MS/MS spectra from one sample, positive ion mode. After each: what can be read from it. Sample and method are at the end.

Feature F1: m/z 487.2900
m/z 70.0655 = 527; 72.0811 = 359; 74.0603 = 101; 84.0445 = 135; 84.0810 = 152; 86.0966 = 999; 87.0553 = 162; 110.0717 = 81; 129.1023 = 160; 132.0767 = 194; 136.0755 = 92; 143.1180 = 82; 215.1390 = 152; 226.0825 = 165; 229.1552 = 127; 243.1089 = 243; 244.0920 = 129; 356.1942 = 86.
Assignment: Low-mass fragments fit 87.0553 C3H7N2O+, 86.0966 C5H12N+, 84.0810 C5H10N+, 84.0445 C4H6NO+, 74.0603 C3H8NO+, 72.0811 C4H10N+, 70.0655 C4H8N+. RT = 132 s

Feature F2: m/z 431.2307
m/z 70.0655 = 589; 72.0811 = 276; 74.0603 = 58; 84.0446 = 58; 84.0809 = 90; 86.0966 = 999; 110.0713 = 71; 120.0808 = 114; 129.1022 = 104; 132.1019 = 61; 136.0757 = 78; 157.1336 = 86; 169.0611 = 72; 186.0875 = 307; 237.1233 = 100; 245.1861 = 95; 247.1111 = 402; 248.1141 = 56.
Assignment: Best ion formula, uncertain: C22H31N4O5+. Another ion of the same compound would help confirm this. Confidence 0.67. RT = 133 s.
Assigned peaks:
  245.1861 = C12H25N2O3+
  237.1233 = C12H17N2O3+
  186.0875 = C7H12N3O3+
  169.0611 = C7H9N2O3+
  157.1336 = C8H17N2O+
  136.0757 = C8H10NO+
  132.1019 = C6H14NO2+
  129.1022 = C6H13N2O+
  120.0808 = C8H10N+
  110.0713 = C5H8N3+
  86.0966 = C5H12N+
  84.0809 = C5H10N+
  84.0446 = C4H6NO+
  74.0603 = C3H8NO+
  72.0811 = C4H10N+
  70.0655 = C4H8N+

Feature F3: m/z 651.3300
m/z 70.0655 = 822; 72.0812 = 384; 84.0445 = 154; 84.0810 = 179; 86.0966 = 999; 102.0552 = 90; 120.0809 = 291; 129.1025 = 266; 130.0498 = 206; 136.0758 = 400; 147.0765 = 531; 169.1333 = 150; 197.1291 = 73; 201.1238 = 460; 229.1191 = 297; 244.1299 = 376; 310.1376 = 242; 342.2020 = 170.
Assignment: Low-mass fragments fit 147.0765 C5H11N2O3+, 130.0498 C5H8NO3+, 120.0809 C8H10N+, 102.0552 C4H8NO2+, 86.0966 C5H12N+, 84.0810 C5H10N+, 84.0445 C4H6NO+, 72.0812 C4H10N+, 70.0655 C4H8N+. RT = 135 s

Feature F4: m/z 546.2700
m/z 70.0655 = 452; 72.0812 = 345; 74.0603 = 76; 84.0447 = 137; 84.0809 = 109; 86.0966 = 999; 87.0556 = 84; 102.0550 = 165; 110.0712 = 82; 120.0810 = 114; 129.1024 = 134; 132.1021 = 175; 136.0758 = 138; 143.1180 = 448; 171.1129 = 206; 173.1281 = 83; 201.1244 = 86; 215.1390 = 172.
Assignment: Low-mass fragments fit 120.0810 C8H10N+, 102.0550 C4H8NO2+, 87.0556 C3H7N2O+, 86.0966 C5H12N+, 84.0809 C5H10N+, 84.0447 C4H6NO+, 74.0603 C3H8NO+, 72.0812 C4H10N+, 70.0655 C4H8N+. RT = 138 s

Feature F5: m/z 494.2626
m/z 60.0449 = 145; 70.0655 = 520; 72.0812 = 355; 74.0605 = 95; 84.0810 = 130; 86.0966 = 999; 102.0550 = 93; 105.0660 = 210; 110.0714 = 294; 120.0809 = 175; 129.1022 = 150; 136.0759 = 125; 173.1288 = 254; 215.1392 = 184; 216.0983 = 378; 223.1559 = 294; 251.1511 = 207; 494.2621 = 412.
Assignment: Low-mass fragments fit 120.0809 C8H10N+, 102.0550 C4H8NO2+, 86.0966 C5H12N+, 84.0810 C5H10N+, 74.0605 C3H8NO+, 72.0812 C4H10N+, 70.0655 C4H8N+, 60.0449 C2H6NO+. RT = 140 s

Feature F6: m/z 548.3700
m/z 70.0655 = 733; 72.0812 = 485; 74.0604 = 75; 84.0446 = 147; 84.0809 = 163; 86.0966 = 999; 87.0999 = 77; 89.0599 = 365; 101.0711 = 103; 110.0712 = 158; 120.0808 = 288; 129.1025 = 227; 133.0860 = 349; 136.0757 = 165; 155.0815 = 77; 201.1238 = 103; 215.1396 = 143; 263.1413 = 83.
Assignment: Best ion formula, uncertain: C28H55NO7P+. The call may need more than this one scan. Confidence 0.54. RT = 143 s.
Assigned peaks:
  263.1413 = C12H24O4P+
  136.0757 = C8H10NO+
  120.0808 = C8H10N+
  86.0966 = C5H12N+
  84.0809 = C5H10N+
  84.0446 = C4H6NO+
  74.0604 = C3H8NO+
  72.0812 = C4H10N+
  70.0655 = C4H8N+

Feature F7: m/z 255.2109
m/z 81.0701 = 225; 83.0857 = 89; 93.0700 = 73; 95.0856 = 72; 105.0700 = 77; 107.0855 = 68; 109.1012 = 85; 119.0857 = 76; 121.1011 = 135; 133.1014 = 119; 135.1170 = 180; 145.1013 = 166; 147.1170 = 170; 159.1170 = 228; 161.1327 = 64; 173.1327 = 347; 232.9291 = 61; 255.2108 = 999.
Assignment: Low-mass fragments fit 173.1327 C13H17+, 161.1327 C12H17+, 159.1170 C12H15+, 147.1170 C11H15+, 145.1013 C11H13+, 135.1170 C10H15+, 133.1014 C10H13+, 121.1011 C9H13+, 119.0857 C9H11+, 109.1012 C8H13+, 107.0855 C8H11+, 105.0700 C8H9+, 95.0856 C7H11+, 93.0700 C7H9+, 83.0857 C6H11+, 81.0701 C6H9+. RT = 145 s

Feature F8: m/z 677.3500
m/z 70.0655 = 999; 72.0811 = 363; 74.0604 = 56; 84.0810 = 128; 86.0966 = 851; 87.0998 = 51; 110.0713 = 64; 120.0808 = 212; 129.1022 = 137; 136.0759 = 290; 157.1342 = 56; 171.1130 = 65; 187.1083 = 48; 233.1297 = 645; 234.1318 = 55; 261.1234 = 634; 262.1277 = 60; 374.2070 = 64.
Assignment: Candidate ion formulas, none certain: C31H53N2O14+, score 0.09. Low-mass fragments fit 157.1342 C8H17N2O+, 120.0808 C8H10N+, 86.0966 C5H12N+, 84.0810 C5H10N+, 74.0604 C3H8NO+, 72.0811 C4H10N+, 70.0655 C4H8N+. RT = 146 s

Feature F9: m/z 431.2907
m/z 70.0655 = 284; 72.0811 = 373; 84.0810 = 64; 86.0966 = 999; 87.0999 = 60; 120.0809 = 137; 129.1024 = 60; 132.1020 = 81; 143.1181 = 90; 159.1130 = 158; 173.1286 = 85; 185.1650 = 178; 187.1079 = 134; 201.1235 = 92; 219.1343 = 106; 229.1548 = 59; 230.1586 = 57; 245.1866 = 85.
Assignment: Candidate ion formulas, none certain: C25H39N2O4+, score 0.37. Low-mass fragments fit 120.0809 C8H10N+, 86.0966 C5H12N+, 84.0810 C5H10N+, 72.0811 C4H10N+, 70.0655 C4H8N+. RT = 147 s

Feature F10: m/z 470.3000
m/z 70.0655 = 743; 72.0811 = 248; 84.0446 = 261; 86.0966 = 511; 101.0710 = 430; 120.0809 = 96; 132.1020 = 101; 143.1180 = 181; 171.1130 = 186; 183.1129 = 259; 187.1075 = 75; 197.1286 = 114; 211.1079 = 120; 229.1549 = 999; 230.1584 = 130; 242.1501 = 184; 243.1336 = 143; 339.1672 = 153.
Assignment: Likely formula C22H39N5O6 ([M+H]+, ion C22H40N5O6+). Confidence 0.86. RT = 149 s.
Assigned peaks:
  339.1672 = C15H23N4O5+
  243.1336 = C11H19N2O4+
  242.1501 = C11H20N3O3+
  229.1549 = C11H21N2O3+
  211.1079 = C10H15N2O3+
  197.1286 = C10H17N2O2+
  187.1075 = C8H15N2O3+
  183.1129 = C9H15N2O2+
  171.1130 = C8H15N2O2+
  143.1180 = C7H15N2O+
  132.1020 = C6H14NO2+
  120.0809 = C8H10N+
  101.0710 = C4H9N2O+
  86.0966 = C5H12N+
  84.0446 = C4H6NO+
  72.0811 = C4H10N+
  70.0655 = C4H8N+

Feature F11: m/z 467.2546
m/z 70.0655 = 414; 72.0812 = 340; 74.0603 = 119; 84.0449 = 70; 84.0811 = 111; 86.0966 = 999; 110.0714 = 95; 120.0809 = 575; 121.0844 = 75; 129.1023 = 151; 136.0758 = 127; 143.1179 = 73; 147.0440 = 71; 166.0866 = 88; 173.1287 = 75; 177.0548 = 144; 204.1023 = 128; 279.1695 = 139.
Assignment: Candidate ion formulas, none certain: C27H35N2O5+, score 0.44. Low-mass fragments fit 120.0809 C8H10N+, 86.0966 C5H12N+, 84.0811 C5H10N+, 84.0449 C4H6NO+, 74.0603 C3H8NO+, 72.0812 C4H10N+, 70.0655 C4H8N+. RT = 150 s

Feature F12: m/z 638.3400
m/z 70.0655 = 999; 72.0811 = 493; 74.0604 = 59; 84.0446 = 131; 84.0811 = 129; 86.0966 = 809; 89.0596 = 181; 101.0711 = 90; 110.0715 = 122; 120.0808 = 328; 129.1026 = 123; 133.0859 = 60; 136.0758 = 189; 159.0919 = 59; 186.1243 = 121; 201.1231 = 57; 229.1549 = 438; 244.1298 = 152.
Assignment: Low-mass fragments fit 159.0919 C10H11N2+, 120.0808 C8H10N+, 101.0711 C4H9N2O+, 89.0596 C4H9O2+, 86.0966 C5H12N+, 84.0811 C5H10N+, 84.0446 C4H6NO+, 74.0604 C3H8NO+, 72.0811 C4H10N+, 70.0655 C4H8N+. RT = 150 s

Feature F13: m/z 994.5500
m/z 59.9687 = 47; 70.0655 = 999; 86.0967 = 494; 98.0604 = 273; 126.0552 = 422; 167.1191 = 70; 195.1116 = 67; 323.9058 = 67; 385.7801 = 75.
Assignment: Low-mass fragments fit 167.1191 C9H15N2O+, 98.0604 C5H8NO+, 86.0967 C5H12N+, 70.0655 C4H8N+. RT = 160 s

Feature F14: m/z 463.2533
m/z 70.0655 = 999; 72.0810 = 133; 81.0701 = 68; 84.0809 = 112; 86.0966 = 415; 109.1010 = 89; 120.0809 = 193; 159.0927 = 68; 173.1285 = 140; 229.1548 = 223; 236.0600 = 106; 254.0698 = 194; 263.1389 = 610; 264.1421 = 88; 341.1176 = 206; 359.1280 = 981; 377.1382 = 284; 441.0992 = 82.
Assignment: Low-mass fragments fit 120.0809 C8H10N+, 109.1010 C8H13+, 86.0966 C5H12N+, 84.0809 C5H10N+, 81.0701 C6H9+, 72.0810 C4H10N+, 70.0655 C4H8N+. RT = 161 s

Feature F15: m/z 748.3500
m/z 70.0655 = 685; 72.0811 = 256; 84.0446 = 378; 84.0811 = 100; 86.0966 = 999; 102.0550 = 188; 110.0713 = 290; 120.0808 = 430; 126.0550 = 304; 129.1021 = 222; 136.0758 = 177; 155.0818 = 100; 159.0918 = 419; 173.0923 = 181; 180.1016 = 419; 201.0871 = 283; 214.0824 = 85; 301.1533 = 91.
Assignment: Candidate ion formulas, none certain: C29H50N9O14+, score 0.15. Low-mass fragments fit 159.0918 C10H11N2+, 120.0808 C8H10N+, 102.0550 C4H8NO2+, 86.0966 C5H12N+, 84.0811 C5H10N+, 84.0446 C4H6NO+, 72.0811 C4H10N+, 70.0655 C4H8N+. RT = 163 s

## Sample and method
Source: Rattus norvegicus
Acquired on: Q Exactive
Sample: material: feces
Data set: ONR RatStudy
MassIVE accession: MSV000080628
